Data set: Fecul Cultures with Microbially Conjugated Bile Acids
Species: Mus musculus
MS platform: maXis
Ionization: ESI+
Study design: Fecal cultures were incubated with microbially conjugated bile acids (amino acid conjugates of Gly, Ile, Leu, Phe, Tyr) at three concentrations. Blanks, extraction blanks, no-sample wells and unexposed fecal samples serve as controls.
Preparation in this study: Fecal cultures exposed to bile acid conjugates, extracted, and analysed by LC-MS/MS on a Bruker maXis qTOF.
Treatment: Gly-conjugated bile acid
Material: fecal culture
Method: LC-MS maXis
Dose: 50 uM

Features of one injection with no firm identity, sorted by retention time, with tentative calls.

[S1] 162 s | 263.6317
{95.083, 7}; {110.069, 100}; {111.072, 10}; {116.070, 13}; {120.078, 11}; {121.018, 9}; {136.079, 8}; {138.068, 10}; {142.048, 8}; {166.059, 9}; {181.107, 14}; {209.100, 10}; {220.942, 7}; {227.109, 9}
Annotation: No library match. No formula scored well.

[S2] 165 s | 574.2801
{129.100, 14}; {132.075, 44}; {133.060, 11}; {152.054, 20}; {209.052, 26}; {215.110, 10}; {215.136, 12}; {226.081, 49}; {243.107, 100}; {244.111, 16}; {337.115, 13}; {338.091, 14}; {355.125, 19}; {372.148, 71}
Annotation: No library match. No formula scored well.

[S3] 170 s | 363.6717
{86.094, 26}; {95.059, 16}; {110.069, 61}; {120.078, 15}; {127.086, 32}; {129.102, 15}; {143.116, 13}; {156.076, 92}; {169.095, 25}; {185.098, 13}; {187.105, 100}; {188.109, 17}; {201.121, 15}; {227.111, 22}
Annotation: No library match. No formula scored well. Low-mass fragments fit 86.094 C5H12N+.

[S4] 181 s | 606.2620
{136.073, 22}; {140.070, 20} [C7H10NO2+]; {147.074, 22} [C5H11N2O3+]; {197.126, 16} [C10H17N2O2+]; {203.099, 81}; {217.081, 100} [C8H13N2O5+]; {217.118, 18}; {231.096, 60} [C9H15N2O5+]; {243.128, 28} [C6H19N4O6+]; {244.122, 25} [C5H18N5O6+]; {245.074, 72} [C9H13N2O6+]; {346.121, 65} [C13H20N3O8+]; {447.171, 17}; {475.166, 25}
Annotation: Likely formula C24H39N5O13 ([M+H]+, ion C24H40N5O13+).

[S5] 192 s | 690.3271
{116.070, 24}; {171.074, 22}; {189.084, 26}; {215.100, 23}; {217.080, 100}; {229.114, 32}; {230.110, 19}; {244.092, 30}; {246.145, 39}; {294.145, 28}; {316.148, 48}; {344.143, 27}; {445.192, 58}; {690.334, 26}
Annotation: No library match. No formula scored well. Low-mass fragments fit 116.070 C5H10NO2+.

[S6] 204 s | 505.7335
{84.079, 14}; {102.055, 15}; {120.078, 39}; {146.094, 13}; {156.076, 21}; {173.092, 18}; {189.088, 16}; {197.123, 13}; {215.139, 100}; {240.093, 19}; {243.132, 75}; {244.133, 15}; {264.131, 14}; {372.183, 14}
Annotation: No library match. No formula scored well. Low-mass fragments fit 102.055 C4H8NO2+, 84.079 C5H10N+.

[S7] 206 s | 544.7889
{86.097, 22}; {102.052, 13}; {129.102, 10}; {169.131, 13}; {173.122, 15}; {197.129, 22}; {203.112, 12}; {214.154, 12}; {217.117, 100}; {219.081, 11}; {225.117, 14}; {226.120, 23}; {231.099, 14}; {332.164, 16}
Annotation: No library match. No formula scored well. Low-mass fragments fit 102.052 C4H8NO2+, 86.097 C5H12N+.

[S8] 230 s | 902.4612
{212.102, 16} [C9H14N3O3+]; {229.153, 48} [C11H21N2O3+]; {230.155, 10}; {350.138, 12}; {351.138, 4}; {435.226, 6}; {440.248, 100}; {441.252, 19}; {447.184, 4}; {463.217, 10}; {464.219, 4}; {674.317, 12}; {675.321, 4}; {902.461, 31} [precursor]
Annotation: [M+H]+ of C42H63N9O13; a weak lead is CCC(C)C(NC(=O)C1CCCN1C(=O)C(CC(N)=O)NC(=O)C1CCCN1C(=O)C(NC(=O)C(CC(=O)O)NC(=O)C(CO)NC(=O)C(N)Cc1ccccc1)C(C)CC)C(=O)O or something close to it. Likely class: Peptidomimetics.
Structure candidates for C42H63N9O13 [M+H]+, most likely first: CCC(C)C(NC(=O)C1CCCN1C(=O)C(CC(N)=O)NC(=O)C1CCCN1C(=O)C(NC(=O)C(CC(=O)O)NC(=O)C(CO)NC(=O)C(N)Cc1ccccc1)C(C)CC)C(=O)O (0.28); not listed (0.72)

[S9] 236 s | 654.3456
{159.091, 6} [C10H11N2+]; {201.122, 10} [C9H17N2O3+]; {203.099, 29} [C8H15N2O4+]; {205.103, 6}; {229.153, 100} [C11H21N2O3+]; {230.118, 9}; {230.158, 18}; {231.098, 76}; {244.127, 25} [C10H18N3O4+]; {327.131, 21}; {328.223, 13}; {329.226, 6}; {330.173, 7} [C13H24N5O5+]; {426.193, 7} [C18H28N5O7+]
Annotation: Likely formula C34H47N5O8 ([M+H]+, ion C34H48N5O8+). This scan alone may not settle the call.
Structure candidates for C34H47N5O8 [M+H]+, most likely first: CC(C)CC(NC(=O)C1CCCN1C(=O)C(NC(=O)C(Cc1ccc(O)cc1)NC(=O)C(N)Cc1ccc(O)cc1)C(C)C)C(=O)O (0.30); CCC(C)C(NC(=O)C1CCCN1C(=O)C(NC(=O)C(Cc1ccc(O)cc1)NC(=O)C(N)Cc1ccc(O)cc1)C(C)C)C(=O)O (in silico) (0.09); not listed (0.61)

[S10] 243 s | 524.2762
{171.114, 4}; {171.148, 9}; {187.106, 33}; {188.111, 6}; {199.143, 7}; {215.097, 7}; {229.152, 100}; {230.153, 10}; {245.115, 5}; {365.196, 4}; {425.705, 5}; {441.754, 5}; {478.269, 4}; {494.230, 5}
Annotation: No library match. Formula candidates: C26H42N3O6S+, score 0.12.

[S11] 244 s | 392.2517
{86.096, 7} [C5H12N+]; {87.098, 2}; {103.048, 3}; {120.079, 100} [C8H10N+]; {121.080, 5}; {122.033, 2}; {136.071, 2}; {149.021, 14} [C8H5O3+]; {153.058, 3}; {231.129, 2}; {233.162, 11} [C14H21N2O+ (C7H13NO3 lost)]; {268.136, 2}; {318.227, 2}; {379.221, 3}
Annotation: [M+H]+ of C21H33N3O4; a weak lead is Phe-Ile-Leu, CCC(C)C(NC(=O)C(N)Cc1ccccc1)C(=O)NC(CC(C)C)C(=O)O or something close to it. Likely class: Polypeptides.

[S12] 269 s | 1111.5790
{275.158, 6}; {283.944, 6} [C3H3NNaO13+]; {361.191, 8}; {365.150, 6}; {410.203, 5}; {537.302, 6}; {713.344, 5}; {770.863, 6}; {836.118, 8}; {974.639, 5}; {1069.540, 5} [C54H78N8NaO13+ (CH2N2 lost)]; {1106.895, 7}; {1107.067, 6}; {1111.574, 100} [precursor]
Annotation: Likely formula C55H80N10O13 ([M+Na]+, ion C55H80N10NaO13+). Another ion of the same compound would help confirm this.

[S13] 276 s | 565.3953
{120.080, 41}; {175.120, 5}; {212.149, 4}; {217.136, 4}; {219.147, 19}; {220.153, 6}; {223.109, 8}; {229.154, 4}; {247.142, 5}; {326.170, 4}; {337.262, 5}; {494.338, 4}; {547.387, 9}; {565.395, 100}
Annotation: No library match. Formula candidates: C33H54N2NaO4+, score 0.21.

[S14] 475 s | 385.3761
{81.067, 4}; {93.068, 3}; {95.085, 14} [C7H11+]; {112.046, 3}; {119.082, 6} [C4H11N2O2+]; {121.062, 6} [C8H9O+]; {123.117, 3}; {165.095, 3}; {183.056, 4}; {201.083, 3}; {203.026, 4}; {255.124, 3}; {324.323, 100} [C21H42NO+ (C2H7NO lost)]; {325.323, 23}
Annotation: [M+H]+ of C23H48N2O2; a weak lead is N,N-dimethyl-3-(octadecanoylamino)propan-1-amine oxide, CCCCCCCCCCCCCCCCCC(=O)NCCC[N+](C)(C)[O-] or something close to it. Likely class: Fatty Acyls.
Structure candidates for C23H48N2O2 [M+H]+, most likely first: N,N-dimethyl-3-(octadecanoylamino)propan-1-amine oxide, CCCCCCCCCCCCCCCCCC(=O)NCCC[N+](C)(C)[O-] (0.57); CC(C)CCCCCCCCCCCCCCC(=O)NCCC[N+](C)(C)[O-] (0.05); not listed (0.38)
